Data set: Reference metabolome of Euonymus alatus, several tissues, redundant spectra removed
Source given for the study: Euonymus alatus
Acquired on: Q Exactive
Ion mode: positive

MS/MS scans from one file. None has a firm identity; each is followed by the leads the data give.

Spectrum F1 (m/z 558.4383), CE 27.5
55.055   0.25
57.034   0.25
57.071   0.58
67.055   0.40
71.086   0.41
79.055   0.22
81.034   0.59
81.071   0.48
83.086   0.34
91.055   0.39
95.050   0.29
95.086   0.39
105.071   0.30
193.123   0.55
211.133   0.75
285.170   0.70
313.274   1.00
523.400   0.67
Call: Tentative composition C31H60NO7+.
Annotated peaks: 523.400 C31H55O6+ (H2O + NH3 lost) | 313.274 C19H37O3+ | 285.170 C15H25O5+ | 211.133 C12H19O3+ | 193.123 C12H17O2+ | 105.071 C8H9+ | 95.086 C7H11+ | 95.050 C6H7O+ | 91.055 C7H7+ | 83.086 C6H11+ | 81.071 C6H9+ | 81.034 C5H5O+ | 79.055 C6H7+ | 71.086 C5H11+ | 67.055 C5H7+ | 57.071 C4H9+ | 57.034 C3H5O+ | 55.055 C4H7+

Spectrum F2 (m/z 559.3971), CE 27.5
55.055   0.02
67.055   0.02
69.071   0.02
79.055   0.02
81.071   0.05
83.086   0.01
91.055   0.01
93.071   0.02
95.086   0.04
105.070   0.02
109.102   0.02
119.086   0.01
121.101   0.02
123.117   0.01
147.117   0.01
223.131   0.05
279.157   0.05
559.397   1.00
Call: Tentative composition C32H56NaO6+. (p = 0.70).
Annotated peaks: 559.397 C32H56NaO6+ (precursor) | 279.157 C14H24NaO4+ | 223.131 C11H20NaO3+ | 147.117 C11H15+ | 123.117 C9H15+ | 121.101 C9H13+ | 119.086 C9H11+ | 109.102 C8H13+ | 105.070 C8H9+ | 95.086 C7H11+ | 93.071 C7H9+ | 91.055 C7H7+ | 83.086 C6H11+ | 81.071 C6H9+ | 79.055 C6H7+ | 69.071 C5H9+ | 67.055 C5H7+ | 55.055 C4H7+

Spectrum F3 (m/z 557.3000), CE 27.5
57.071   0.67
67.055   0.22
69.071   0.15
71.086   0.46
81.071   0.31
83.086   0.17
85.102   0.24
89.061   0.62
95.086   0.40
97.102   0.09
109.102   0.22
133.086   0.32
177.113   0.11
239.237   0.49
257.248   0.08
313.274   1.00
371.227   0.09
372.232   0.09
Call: Likely the lipid SQMG 16:0 (C25H48O11S, [M+H]+). (p = 0.71).
Annotated peaks: 313.274 C19H37O3+ | 257.248 C16H33O2+ | 239.237 C16H31O+ | 177.113 C8H17O4+ | 133.086 C6H13O3+ | 109.102 C8H13+ | 97.102 C7H13+ | 95.086 C7H11+ | 89.061 C4H9O2+ | 85.102 C6H13+ | 83.086 C6H11+ | 81.071 C6H9+ | 71.086 C5H11+ | 69.071 C5H9+ | 67.055 C5H7+ | 57.071 C4H9+

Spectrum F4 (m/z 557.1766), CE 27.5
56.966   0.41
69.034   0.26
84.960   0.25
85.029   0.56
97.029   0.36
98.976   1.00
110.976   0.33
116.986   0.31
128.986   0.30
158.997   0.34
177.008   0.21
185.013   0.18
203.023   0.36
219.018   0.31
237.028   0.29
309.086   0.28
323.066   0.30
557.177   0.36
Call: Low-mass fragments fit 97.029 C5H5O2+, 85.029 C4H5O2+.

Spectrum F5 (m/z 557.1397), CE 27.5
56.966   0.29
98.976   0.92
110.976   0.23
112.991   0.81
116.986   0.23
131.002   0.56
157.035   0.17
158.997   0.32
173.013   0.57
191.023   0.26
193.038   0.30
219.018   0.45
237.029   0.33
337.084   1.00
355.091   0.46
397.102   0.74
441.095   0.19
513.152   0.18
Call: Neutral losses: CO2 to 513.152.

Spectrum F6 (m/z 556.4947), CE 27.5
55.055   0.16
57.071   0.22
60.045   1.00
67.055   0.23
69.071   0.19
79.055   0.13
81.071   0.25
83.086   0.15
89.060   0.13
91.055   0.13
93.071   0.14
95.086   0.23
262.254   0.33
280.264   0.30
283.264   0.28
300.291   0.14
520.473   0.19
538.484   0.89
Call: Tentative composition C33H66NO5+. (p = 0.81).
Annotated peaks: 538.484 C33H64NO4+ (H2O lost) | 520.473 C33H62NO3+ (2 H2O lost) | 300.291 C18H38NO2+ | 283.264 C18H35O2+ | 280.264 C18H34NO+ | 262.254 C18H32N+ | 95.086 C7H11+ | 93.071 C7H9+ | 91.055 C7H7+ | 83.086 C6H11+ | 81.071 C6H9+ | 79.055 C6H7+ | 69.071 C5H9+ | 67.055 C5H7+ | 60.045 C2H6NO+ | 57.071 C4H9+ | 55.055 C4H7+

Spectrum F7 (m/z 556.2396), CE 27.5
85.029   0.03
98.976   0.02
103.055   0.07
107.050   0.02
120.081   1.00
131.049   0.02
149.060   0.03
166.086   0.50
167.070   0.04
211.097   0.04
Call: Ranked ion formulas (unconfirmed): C26H38NO12+ 0.88. Top candidate: [M+NH4]+ of C26H34O12. If C26H38NO12+: fragments: 211.097 C11H15O4+, 167.070 C9H11O3+, 166.086 C9H12NO2+, 103.055 C8H7+.

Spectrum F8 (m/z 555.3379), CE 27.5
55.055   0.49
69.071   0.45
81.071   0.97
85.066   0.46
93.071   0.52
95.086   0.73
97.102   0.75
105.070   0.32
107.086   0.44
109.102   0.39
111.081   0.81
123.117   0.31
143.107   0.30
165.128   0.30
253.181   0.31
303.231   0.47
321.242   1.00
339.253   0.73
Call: Low-mass fragments fit 165.128 C11H17O+, 143.107 C8H15O2+, 123.117 C9H15+, 111.081 C7H11O+, 109.102 C8H13+, 107.086 C8H11+, 105.070 C8H9+, 97.102 C7H13+, 95.086 C7H11+, 93.071 C7H9+, 85.066 C5H9O+, 81.071 C6H9+, 69.071 C5H9+.

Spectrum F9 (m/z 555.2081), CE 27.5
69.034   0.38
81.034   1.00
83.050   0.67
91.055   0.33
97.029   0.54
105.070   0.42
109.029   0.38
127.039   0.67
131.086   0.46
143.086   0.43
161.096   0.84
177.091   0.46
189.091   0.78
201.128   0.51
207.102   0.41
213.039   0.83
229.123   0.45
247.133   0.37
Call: Tentative composition C26H35O13+. (p = 0.83).
Annotated peaks: 247.133 C15H19O3+ | 229.123 C15H17O2+ | 213.039 C9H9O6+ | 207.102 C12H15O3+ | 201.128 C14H17O+ | 189.091 C12H13O2+ | 177.091 C11H13O2+ | 161.096 C11H13O+ | 143.086 C11H11+ | 131.086 C10H11+ | 127.039 C6H7O3+ | 109.029 C6H5O2+ | 105.070 C8H9+ | 97.029 C5H5O2+ | 91.055 C7H7+ | 83.050 C5H7O+ | 81.034 C5H5O+ | 69.034 C4H5O+

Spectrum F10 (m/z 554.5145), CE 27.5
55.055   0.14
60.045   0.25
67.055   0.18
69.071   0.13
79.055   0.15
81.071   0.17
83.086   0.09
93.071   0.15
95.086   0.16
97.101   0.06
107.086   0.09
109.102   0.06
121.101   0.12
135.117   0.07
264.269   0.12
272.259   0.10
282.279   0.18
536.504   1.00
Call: Likely the lipid Cer 34:1;O3 (C34H67NO4, [M+H]+). (p = 0.83).
Annotated peaks: 536.504 C34H66NO3+ (H2O lost) | 282.279 C18H36NO+ | 272.259 C16H34NO2+ | 264.269 C18H34N+ | 135.117 C10H15+ | 121.101 C9H13+ | 109.102 C8H13+ | 107.086 C8H11+ | 97.101 C7H13+ | 95.086 C7H11+ | 93.071 C7H9+ | 83.086 C6H11+ | 81.071 C6H9+ | 79.055 C6H7+ | 69.071 C5H9+ | 67.055 C5H7+ | 60.045 C2H6NO+ | 55.055 C4H7+

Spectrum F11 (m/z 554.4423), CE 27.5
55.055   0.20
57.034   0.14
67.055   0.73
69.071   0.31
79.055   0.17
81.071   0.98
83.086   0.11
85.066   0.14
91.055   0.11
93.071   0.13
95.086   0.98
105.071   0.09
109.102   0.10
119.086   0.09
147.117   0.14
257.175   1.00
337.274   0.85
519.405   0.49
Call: Tentative composition C32H60NO6+.
Annotated peaks: 519.405 C32H55O5+ (H2O + NH3 lost) | 337.274 C21H37O3+ | 257.175 C14H25O4+ | 147.117 C11H15+ | 119.086 C9H11+ | 109.102 C8H13+ | 105.071 C8H9+ | 95.086 C7H11+ | 93.071 C7H9+ | 91.055 C7H7+ | 85.066 C5H9O+ | 83.086 C6H11+ | 81.071 C6H9+ | 79.055 C6H7+ | 69.071 C5H9+ | 67.055 C5H7+ | 57.034 C3H5O+ | 55.055 C4H7+

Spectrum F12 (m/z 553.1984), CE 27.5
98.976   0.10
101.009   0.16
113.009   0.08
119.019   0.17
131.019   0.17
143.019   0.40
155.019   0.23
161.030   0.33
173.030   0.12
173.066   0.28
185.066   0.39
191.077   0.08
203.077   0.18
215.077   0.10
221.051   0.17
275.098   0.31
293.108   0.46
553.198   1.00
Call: Ranked ion formulas (unconfirmed): C27H34N2NaO7S+ 0.10.

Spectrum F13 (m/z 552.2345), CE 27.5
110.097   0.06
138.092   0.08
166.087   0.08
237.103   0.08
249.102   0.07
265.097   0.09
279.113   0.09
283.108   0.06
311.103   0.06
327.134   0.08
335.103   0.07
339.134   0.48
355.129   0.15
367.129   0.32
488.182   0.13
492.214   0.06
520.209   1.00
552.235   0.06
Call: Likely formula C29H33N3O8 ([M+H]+, ion C29H34N3O8+). (p = 0.75).
Annotated peaks: 552.235 C29H34N3O8+ (precursor) | 520.209 C28H30N3O7+ (CH4O lost) | 492.214 C27H30N3O6+ (C2H4O2 lost) | 488.182 C27H26N3O6+ (C2H8O2 lost) | 367.129 C20H19N2O5+ (C9H15NO3 lost) | 355.129 C19H19N2O5+ (C10H15NO3 lost) | 339.134 C19H19N2O4+ | 335.103 C19H15N2O4+ | 327.134 C18H19N2O4+ | 311.103 C17H15N2O4+ | 283.108 C16H15N2O3+ | 279.113 C17H15N2O2+ | 265.097 C16H13N2O2+ | 237.103 C15H13N2O+ | 166.087 C9H12NO2+ | 138.092 C8H12NO+ | 110.097 C7H12N+

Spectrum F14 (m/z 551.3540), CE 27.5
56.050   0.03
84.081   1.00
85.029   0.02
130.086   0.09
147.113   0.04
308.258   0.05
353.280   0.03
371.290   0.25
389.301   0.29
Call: Neutral losses: C6H10O5 to 389.301, C6H12O6 to 371.290. Low-mass fragments fit 130.086 C6H12NO2+, 84.081 C5H10N+. Possible markers: 84.081 (lysine or pipecolate immonium). Ranked ion formulas (unconfirmed): C26H51N2O10+ 0.37.

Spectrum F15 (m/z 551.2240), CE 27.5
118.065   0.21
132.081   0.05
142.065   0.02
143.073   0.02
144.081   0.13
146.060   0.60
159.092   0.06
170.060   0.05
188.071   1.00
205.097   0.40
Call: Low-mass fragments fit 159.092 C10H11N2+, 144.081 C10H10N+, 132.081 C9H10N+, 118.065 C8H8N+. Ranked ion formulas (unconfirmed): C26H35N2O11+ 0.50.
